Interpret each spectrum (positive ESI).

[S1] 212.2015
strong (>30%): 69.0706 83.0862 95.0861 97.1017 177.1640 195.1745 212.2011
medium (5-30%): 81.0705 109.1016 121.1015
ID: Ion formula probably C13H26NO+. Estimated probability 0.79. It comes off at 704 s.
Peaks: 212.2011 C13H26NO+ (precursor); 195.1745 C13H23O+; 177.1640 C13H21+; 109.1016 C8H13+; 97.1017 C7H13+; 95.0861 C7H11+; 83.0862 C6H11+; 81.0705 C6H9+; 69.0706 C5H9+

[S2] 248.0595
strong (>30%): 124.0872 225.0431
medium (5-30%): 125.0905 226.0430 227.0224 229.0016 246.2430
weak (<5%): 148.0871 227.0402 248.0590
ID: Likely siloxane background ion. Estimated probability 0.95. It comes off at 705 s.

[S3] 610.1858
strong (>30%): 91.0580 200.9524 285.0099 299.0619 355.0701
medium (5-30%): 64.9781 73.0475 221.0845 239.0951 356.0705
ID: Unassigned. It comes off at 709 s.

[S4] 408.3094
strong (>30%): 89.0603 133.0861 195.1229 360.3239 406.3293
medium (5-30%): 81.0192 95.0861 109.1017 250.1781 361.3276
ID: Ion formula probably C22H43NNaO4+. Estimated probability 0.61. It comes off at 711 s.
Peaks: 250.1781 C13H25NNaO2+; 109.1017 C8H13+; 95.0861 C7H11+; 81.0192 CH5O4+

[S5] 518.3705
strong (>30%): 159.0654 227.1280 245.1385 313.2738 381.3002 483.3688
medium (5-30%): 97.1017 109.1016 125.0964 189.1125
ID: [M+NH4]+ of C27H48O8; a weak lead is 2,3-diacetyloxypropyl 12-acetyloxyoctadecanoate, CCCCCCC(CCCCCCCCCCC(=O)OCC(COC(C)=O)OC(C)=O)OC(C)=O or something close to it. Estimated probability 0.52. It comes off at 716 s.
Peaks: 381.3002 C23H41O4+; 313.2738 C19H37O3+; 245.1385 C12H21O5+; 227.1280 C12H19O4+; 189.1125 C9H17O4+; 159.0654 C7H11O4+; 125.0964 C8H13O+; 109.1016 C8H13+; 97.1017 C7H13+
Ranked candidates for C27H48O8 [M+NH4]+: 23% 2,3-diacetyloxypropyl 12-acetyloxyoctadecanoate, CCCCCCC(CCCCCCCCCCC(=O)OCC(COC(C)=O)OC(C)=O)OC(C)=O; 8% 2,3-diacetyloxypropyl 9-acetyloxyoctadecanoate, CCCCCCCCCC(CCCCCCCC(=O)OCC(COC(C)=O)OC(C)=O)OC(C)=O; 8% 2,3-diacetyloxypropyl 10-acetyloxyoctadecanoate, CCCCCCCCC(CCCCCCCCC(=O)OCC(COC(C)=O)OC(C)=O)OC(C)=O; 6% 1,3-diacetyloxypropan-2-yl 10-acetyloxyoctadecanoate, CCCCCCCCC(CCCCCCCCC(=O)OC(COC(C)=O)COC(C)=O)OC(C)=O; 5% 1,3-diacetyloxypropan-2-yl 9-acetyloxyoctadecanoate, CCCCCCCCCC(CCCCCCCC(=O)OC(COC(C)=O)COC(C)=O)OC(C)=O; 50% none of these

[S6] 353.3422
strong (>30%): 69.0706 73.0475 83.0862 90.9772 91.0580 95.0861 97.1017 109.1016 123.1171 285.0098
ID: Ion formula probably C23H45O2+. The call may need more than this one scan. Estimated probability 0.56. It comes off at 717 s.
Peaks: 123.1171 C9H15+; 109.1016 C8H13+; 97.1017 C7H13+; 95.0861 C7H11+; 83.0862 C6H11+; 69.0706 C5H9+

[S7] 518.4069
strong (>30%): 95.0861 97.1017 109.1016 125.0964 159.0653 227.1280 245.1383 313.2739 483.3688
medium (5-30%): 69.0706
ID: Ion formula probably C28H56NO7+. It comes off at 717 s.
Peaks: 483.3688 C28H51O6+; 313.2739 C19H37O3+; 245.1383 C12H21O5+; 227.1280 C12H19O4+; 159.0653 C7H11O4+; 125.0964 C8H13O+; 109.1016 C8H13+; 97.1017 C7H13+; 95.0861 C7H11+; 69.0706 C5H9+

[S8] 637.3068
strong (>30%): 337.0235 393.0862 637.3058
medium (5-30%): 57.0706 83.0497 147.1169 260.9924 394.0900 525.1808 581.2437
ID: Mass differences fit C4H8 to 581.2437. Small ions: 147.1169 C11H15+, 83.0497 C5H7O+, 57.0706 C4H9+. It comes off at 721 s.

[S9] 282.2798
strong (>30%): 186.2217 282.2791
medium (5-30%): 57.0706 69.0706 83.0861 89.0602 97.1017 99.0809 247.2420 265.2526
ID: Composition C18H36NO+; not identified further. Estimated probability 1.00. It comes off at 721 s.
Peaks: 282.2791 C18H36NO+ (precursor); 265.2526 C18H33O+; 247.2420 C18H31+; 186.2217 C12H28N+; 99.0809 C6H11O+; 97.1017 C7H13+; 83.0861 C6H11+; 69.0706 C5H9+; 57.0706 C4H9+

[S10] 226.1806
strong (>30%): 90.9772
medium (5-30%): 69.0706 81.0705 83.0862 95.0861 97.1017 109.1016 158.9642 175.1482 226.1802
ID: Ion formula probably C13H24NO2+. Some main peaks are unassigned, so the spectrum may be mixed. It comes off at 721 s.

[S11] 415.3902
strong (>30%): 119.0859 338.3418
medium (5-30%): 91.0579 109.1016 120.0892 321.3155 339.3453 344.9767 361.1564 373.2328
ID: Formula candidates: C24H51N2O3+ (64% of fragment height). Small ions: 119.0859 C9H11+, 109.1016 C8H13+. It comes off at 723 s.

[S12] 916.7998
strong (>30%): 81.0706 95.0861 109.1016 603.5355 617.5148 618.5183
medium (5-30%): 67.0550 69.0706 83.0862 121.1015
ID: Ion formula probably C57H106NO7+. It comes off at 728 s.
Peaks: 617.5148 C39H69O5+; 603.5355 C39H71O4+; 121.1015 C9H13+; 109.1016 C8H13+; 95.0861 C7H11+; 83.0862 C6H11+; 81.0706 C6H9+; 69.0706 C5H9+; 67.0550 C5H7+

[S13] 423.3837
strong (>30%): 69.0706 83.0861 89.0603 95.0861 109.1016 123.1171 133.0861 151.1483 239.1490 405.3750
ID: C27H51O3+; most likely C27H50O3 as [M+H]+. No structure assigned. Estimated probability 0.87. It comes off at 729 s.
Peaks: 405.3750 C27H49O2+; 151.1483 C11H19+; 123.1171 C9H15+; 109.1016 C8H13+; 95.0861 C7H11+; 83.0861 C6H11+; 69.0706 C5H9+

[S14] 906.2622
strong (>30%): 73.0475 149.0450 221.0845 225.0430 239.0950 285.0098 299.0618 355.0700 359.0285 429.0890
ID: Small ions: 149.0450 C5H9O5+. It comes off at 731 s.

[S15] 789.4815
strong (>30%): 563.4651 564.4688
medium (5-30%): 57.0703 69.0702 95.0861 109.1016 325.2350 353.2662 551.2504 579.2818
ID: Likely the lipid SQDG 30:0 (C39H74O12S, [M+Na]+). Another ion of the same compound would help confirm this. Estimated probability 0.82. It comes off at 732 s.
Peaks: 579.2818 C25H48NaO11S+; 551.2504 C23H44NaO11S+; 325.2350 C17H34NaO4+; 109.1016 C8H13+; 95.0861 C7H11+; 69.0702 C5H9+; 57.0703 C4H9+

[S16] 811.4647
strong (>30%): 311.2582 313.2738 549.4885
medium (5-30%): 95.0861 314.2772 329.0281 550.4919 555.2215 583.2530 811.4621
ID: Small ions: 95.0861 C7H11+. It comes off at 734 s.

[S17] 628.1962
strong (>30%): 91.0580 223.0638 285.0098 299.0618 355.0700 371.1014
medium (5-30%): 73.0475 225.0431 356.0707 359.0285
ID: Unassigned. It comes off at 738 s.

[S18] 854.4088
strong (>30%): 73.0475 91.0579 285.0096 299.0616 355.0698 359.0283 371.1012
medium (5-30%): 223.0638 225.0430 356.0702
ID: Not annotated. It comes off at 741 s.

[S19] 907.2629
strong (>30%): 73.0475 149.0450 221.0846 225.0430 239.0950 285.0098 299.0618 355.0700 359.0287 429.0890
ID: Small ions: 149.0450 C5H9O5+. It comes off at 743 s.

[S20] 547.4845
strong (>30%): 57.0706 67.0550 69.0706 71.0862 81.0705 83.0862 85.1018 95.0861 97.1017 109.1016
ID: Formula candidates: C34H63N2O3+ (89% of fragment height). The first would be C34H62N2O3 as [M+H]+. Under C34H63N2O3+: fragment formulas: 109.1016 C8H13+, 97.1017 C7H13+, 95.0861 C7H11+, 85.1018 C6H13+, 83.0862 C6H11+, 81.0705 C6H9+, 71.0862 C5H11+, 69.0706 C5H9+, 67.0550 C5H7+, 57.0706 C4H9+. It comes off at 745 s.

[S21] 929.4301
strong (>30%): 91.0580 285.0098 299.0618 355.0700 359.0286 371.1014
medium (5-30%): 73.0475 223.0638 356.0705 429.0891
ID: Unassigned. It comes off at 745 s.

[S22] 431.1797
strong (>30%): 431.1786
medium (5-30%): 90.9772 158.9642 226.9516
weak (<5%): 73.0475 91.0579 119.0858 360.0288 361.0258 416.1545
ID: Small ions: 119.0858 C9H11+. It comes off at 750 s.

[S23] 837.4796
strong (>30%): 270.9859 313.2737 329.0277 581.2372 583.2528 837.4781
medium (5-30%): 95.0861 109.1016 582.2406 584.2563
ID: Small ions: 109.1016 C8H13+, 95.0861 C7H11+. It comes off at 753 s.

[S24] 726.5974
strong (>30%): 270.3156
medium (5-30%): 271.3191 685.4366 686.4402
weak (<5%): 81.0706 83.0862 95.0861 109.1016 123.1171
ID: Formula candidates: C46H81NO3P+ (69% of fragment height). It comes off at 757 s.

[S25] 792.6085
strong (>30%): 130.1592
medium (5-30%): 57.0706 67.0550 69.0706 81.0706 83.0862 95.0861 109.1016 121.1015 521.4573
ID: Small ions: 130.1592 C8H20N+, 121.1015 C9H13+, 109.1016 C8H13+, 95.0861 C7H11+, 83.0862 C6H11+, 81.0706 C6H9+, 69.0706 C5H9+, 67.0550 C5H7+, 57.0706 C4H9+. It comes off at 760 s.

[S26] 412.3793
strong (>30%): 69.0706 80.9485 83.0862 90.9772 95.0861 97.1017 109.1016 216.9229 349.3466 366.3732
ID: C25H50NO3+; most likely C25H49NO3 as [M+H]+. No structure assigned. Estimated probability 0.82. It comes off at 763 s.
Peaks: 366.3732 C24H48NO+; 349.3466 C24H45O+; 109.1016 C8H13+; 97.1017 C7H13+; 95.0861 C7H11+; 83.0862 C6H11+; 69.0706 C5H9+
Ranked candidates for C25H49NO3 [M+H]+: 43% Tricosanoylglycine, CCCCCCCCCCCCCCCCCCCCCCC(=O)NCC(=O)O; 57% none of these

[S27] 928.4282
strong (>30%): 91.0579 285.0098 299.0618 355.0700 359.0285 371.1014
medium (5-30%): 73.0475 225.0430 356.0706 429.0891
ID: Unassigned. It comes off at 766 s.

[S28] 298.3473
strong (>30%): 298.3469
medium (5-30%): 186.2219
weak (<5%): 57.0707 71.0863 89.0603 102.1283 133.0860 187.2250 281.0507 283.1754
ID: Ion formula probably C20H44N+. Estimated probability 0.66. It comes off at 767 s.
Peaks: 298.3469 C20H44N+ (precursor); 186.2219 C12H28N+; 102.1283 C6H16N+; 71.0863 C5H11+; 57.0707 C4H9+

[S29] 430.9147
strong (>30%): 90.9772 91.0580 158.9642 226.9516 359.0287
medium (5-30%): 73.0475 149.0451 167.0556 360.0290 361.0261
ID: Small ions: 149.0451 C5H9O5+. It comes off at 768 s.

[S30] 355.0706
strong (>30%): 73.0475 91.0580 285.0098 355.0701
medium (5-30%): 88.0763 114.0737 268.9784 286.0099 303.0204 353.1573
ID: Likely siloxane background ion. Estimated probability 0.95. It comes off at 773 s.

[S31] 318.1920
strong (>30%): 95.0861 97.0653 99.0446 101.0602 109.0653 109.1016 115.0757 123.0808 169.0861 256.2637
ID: C15H28NO6+; most likely C15H24O6 as [M+NH4]+. No structure assigned. Estimated probability 0.88. It comes off at 773 s.
Peaks: 169.0861 C9H13O3+; 123.0808 C8H11O+; 115.0757 C6H11O2+; 109.1016 C8H13+; 109.0653 C7H9O+; 101.0602 C5H9O2+; 99.0446 C5H7O2+; 97.0653 C6H9O+; 95.0861 C7H11+

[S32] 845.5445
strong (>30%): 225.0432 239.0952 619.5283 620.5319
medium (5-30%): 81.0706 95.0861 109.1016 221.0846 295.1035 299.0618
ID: Likely the lipid SQDG 34:0 (C43H82O12S, [M+Na]+). Another ion of the same compound would help confirm this. Estimated probability 0.81. It comes off at 785 s.
Peaks: 299.0618 C9H15O11+; 295.1035 C11H19O9+; 239.0952 C9H19O5S+; 225.0432 C7H13O6S+; 221.0846 C9H17O4S+; 109.1016 C8H13+; 95.0861 C7H11+; 81.0706 C6H9+

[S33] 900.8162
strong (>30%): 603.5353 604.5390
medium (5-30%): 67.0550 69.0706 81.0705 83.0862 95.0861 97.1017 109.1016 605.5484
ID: Small ions: 109.1016 C8H13+, 97.1017 C7H13+, 95.0861 C7H11+, 83.0862 C6H11+, 81.0705 C6H9+, 69.0706 C5H9+, 67.0550 C5H7+. It comes off at 789 s.

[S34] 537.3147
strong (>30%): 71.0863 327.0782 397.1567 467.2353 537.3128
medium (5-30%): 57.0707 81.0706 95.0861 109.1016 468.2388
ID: Ion formula probably C33H46O4P+. The call may need more than this one scan. Estimated probability 0.57. It comes off at 803 s.
Peaks: 537.3128 C33H46O4P+ (precursor); 467.2353 C28H36O4P+; 397.1567 C23H26O4P+; 327.0782 C18H16O4P+; 109.1016 C8H13+; 95.0861 C7H11+; 81.0706 C6H9+; 71.0863 C5H11+; 57.0707 C4H9+
Ranked candidates for C33H45O4P [M+H]+: 26% tris[4-(2-methylbutan-2-yl)phenyl] phosphate, CCC(C)(C)c1ccc(OP(=O)(Oc2ccc(C(C)(C)CC)cc2)Oc2ccc(C(C)(C)CC)cc2)cc1; 74% none of these

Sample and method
Mass spectrometer: Q Exactive HF-X
Method: positive mode, MS2, Q Exactive HF-X
Run type: blank
Dataset: DOM Interlab-LCMS 2021 - lab 18
Tags: DOM, Interlab LCMS
